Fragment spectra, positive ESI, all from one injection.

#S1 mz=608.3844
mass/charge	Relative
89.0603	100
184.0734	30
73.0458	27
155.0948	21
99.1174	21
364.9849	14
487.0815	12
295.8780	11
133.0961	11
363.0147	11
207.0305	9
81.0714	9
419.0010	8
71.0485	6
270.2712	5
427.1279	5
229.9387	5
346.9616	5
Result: By mass alone: 99.1174 C7H15+, 89.0603 C4H9O2+. Commonly read as 89.0603 (polyethylene glycol unit), though other structures fit. No confident formula. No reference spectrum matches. Retention time: 1.8 min.

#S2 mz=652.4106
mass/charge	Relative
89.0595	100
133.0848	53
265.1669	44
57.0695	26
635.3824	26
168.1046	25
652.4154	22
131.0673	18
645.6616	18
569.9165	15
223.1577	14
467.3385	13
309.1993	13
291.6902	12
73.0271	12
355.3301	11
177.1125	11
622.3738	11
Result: Composition C28H62NO15+; not identified further. Retention time: 1.8 min.

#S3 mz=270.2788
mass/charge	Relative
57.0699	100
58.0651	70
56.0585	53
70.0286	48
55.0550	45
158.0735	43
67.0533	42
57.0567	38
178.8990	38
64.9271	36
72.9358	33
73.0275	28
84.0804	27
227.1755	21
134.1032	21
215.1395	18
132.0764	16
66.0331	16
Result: Best ion formula, uncertain: C17H36NO+. May be an in-source fragment. Retention time: 1.8 min.

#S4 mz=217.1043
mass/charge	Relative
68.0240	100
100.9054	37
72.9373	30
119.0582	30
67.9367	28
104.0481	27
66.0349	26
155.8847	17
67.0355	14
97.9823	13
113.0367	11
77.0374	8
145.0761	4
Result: Likely OCNc1nc(NCO)nc(NCO)n1 (C6H12N6O3, [M+H]+). Retention time: 1.8 min.

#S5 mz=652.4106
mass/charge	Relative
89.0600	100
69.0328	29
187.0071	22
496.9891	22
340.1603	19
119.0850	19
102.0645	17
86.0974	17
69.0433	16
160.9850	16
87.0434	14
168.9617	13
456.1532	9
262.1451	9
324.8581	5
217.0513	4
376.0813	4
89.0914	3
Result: Likely HO-PEG14-OH, OCCOCCOCCOCCOCCOCCOCCOCCOCCOCCOCCOCCOCCOCCO (C28H58O15, [M+NH4]+). Retention time: 1.8 min.
Chance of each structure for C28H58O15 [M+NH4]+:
- HO-PEG14-OH, OCCOCCOCCOCCOCCOCCOCCOCCOCCOCCOCCOCCOCCOCCO, p=83%
- other, p=17%
Peak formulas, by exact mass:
- 69.0328 C4H5O+
- 87.0434 C4H7O2+
- 89.0600 C4H9O2+
- 119.0850 C9H11+
- 168.9617 C2HO9+
- 340.1603 C13H26NO9+

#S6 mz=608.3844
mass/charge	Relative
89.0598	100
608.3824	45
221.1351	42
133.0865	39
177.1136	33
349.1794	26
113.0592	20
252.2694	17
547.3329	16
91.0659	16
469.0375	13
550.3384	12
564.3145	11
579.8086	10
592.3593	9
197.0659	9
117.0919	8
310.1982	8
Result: Likely HO-PEG13-OH, OCCOCCOCCOCCOCCOCCOCCOCCOCCOCCOCCOCCOCCO (C26H54O14, [M+NH4]+). Retention time: 1.8 min.
Chance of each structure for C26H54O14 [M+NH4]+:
- HO-PEG13-OH, OCCOCCOCCOCCOCCOCCOCCOCCOCCOCCOCCOCCOCCO, p=88%
- other, p=12%
Peak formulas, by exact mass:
- 89.0598 C4H9O2+
- 113.0592 C6H9O2+
- 117.0919 C6H13O2+
- 133.0865 C6H13O3+
- 197.0659 C6H13O7+
- 252.2694 C17H34N+
- 547.3329 C24H51O13+
- 608.3824 C26H58NO14+ (precursor)

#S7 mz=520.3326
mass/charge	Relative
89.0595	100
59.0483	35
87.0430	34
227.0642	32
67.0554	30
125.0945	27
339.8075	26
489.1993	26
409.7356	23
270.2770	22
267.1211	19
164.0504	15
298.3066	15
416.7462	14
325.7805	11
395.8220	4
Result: Best ion formula, uncertain: C22H50NO12+. Retention time: 1.8 min.

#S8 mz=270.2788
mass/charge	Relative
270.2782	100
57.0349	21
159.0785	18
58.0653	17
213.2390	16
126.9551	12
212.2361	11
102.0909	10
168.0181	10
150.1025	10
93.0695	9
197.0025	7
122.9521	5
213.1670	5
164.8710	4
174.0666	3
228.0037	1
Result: Composition C17H36NO+; not identified further. This scan alone may not settle the call. Retention time: 1.8 min.

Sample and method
Instrument: 6545 Q-TOF LC/MS
Study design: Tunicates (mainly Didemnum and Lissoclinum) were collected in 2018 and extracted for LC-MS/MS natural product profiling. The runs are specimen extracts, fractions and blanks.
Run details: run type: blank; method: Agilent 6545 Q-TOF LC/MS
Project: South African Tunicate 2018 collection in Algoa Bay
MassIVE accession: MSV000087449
